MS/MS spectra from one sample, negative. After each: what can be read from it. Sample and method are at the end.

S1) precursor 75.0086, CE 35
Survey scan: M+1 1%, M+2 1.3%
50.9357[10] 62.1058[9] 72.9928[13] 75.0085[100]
The ion is C2H3O3-. A better scan would help confirm this. It comes off at 3.1 min.

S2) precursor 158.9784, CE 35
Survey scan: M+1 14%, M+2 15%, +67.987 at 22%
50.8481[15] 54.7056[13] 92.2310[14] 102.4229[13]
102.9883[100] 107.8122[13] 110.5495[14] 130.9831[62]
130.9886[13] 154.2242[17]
Likely magnesium adduct ion: MgC3H3O6-. A better scan would help confirm this. (p = 0.84). It comes off at 3.1 min.

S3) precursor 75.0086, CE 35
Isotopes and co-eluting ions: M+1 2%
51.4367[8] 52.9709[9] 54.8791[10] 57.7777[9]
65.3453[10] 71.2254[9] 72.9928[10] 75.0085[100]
The ion is C2H3O3-. A better scan would help confirm this. It comes off at 3.2 min.

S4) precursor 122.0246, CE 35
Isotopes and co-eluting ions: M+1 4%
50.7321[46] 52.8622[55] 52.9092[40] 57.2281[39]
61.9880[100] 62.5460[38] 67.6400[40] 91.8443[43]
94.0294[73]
Best ion formula, uncertain: C6H4NO2-. A better scan would help confirm this. Some main peaks are unassigned, so the spectrum may be mixed. It comes off at 3.2 min.

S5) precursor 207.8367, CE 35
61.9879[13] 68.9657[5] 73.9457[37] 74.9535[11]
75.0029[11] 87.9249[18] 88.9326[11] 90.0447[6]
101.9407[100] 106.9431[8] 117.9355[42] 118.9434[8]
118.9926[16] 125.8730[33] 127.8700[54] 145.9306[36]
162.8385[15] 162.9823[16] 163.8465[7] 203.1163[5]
Likely inorganic or metal-containing ion. (p = 0.80) The spectrum may be mixed. It comes off at 3.1 min.

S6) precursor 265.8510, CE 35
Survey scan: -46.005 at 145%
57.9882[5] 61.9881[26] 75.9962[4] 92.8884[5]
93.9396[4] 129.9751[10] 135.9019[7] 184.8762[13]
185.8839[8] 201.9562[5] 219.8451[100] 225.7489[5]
Likely inorganic or metal-containing ion. (p = 0.80). It comes off at 3.2 min.

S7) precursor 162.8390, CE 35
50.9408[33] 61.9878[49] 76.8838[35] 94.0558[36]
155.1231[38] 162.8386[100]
Likely inorganic or metal-containing ion. (p = 0.65). It comes off at 3.2 min.

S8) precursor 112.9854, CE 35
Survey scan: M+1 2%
56.0450[2] 68.9955[100][CF3- (CO2 lost)] 69.0342[3] 84.9904[5][CF3O- (CO lost)]
100.0731[2] 112.9851[3][C2F3O2- (precursor)]
[M-H]- of C2HF3O2, probably Trifluoroacetic acid, O=C(O)C(F)(F)F. Likely class: Carboxylic acids and derivatives. (p = 0.81). It comes off at 3.1 min.
Candidates for C2HF3O2 [M-H]-, with the chance of each: Trifluoroacetic acid, O=C(O)C(F)(F)F, p=0.81; other, p=0.19

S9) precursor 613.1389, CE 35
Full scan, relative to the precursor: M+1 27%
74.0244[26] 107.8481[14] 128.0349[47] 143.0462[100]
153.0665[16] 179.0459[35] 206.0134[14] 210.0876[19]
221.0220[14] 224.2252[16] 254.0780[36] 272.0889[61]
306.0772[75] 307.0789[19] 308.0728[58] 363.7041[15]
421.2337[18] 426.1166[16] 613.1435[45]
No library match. Tentative formulas, best first: C20H30N4O16P- (88% of fragment height). It comes off at 3.1 min.

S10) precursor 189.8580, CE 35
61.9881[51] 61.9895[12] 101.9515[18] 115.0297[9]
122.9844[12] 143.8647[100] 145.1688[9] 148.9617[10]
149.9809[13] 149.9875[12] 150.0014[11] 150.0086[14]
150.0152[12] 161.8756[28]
Likely inorganic or metal-containing ion. (p = 0.80). It comes off at 3.0 min.

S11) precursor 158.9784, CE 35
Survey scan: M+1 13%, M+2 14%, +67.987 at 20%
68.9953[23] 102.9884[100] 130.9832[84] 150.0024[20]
Likely magnesium adduct ion: MgC3H3O6-. A better scan would help confirm this. (p = 0.84). It comes off at 3.2 min.

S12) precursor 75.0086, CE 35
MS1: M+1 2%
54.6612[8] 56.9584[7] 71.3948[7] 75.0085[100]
The ion is C2H3O3-. A better scan would help confirm this. It comes off at 3.0 min.

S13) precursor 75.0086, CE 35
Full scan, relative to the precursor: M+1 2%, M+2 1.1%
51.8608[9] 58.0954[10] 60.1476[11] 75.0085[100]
The ion is C2H3O3-. A better scan would help confirm this. It comes off at 3.2 min.

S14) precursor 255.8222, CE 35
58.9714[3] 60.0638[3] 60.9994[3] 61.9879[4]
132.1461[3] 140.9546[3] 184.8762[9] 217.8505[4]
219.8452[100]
Likely inorganic or metal-containing ion. (p = 0.80). It comes off at 3.0 min.

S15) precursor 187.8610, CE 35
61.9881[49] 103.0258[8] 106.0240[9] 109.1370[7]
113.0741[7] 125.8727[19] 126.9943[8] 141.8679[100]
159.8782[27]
Likely inorganic or metal-containing ion. (p = 0.80). It comes off at 3.2 min.

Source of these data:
Species: Vibrio cholerae
Instrument: Thermo Fusion Orbitrap
Run details: method: rp neg; material: bacterial cells; strain: N16961 background; factor: mutanat; sample source: Bacterial origin
Data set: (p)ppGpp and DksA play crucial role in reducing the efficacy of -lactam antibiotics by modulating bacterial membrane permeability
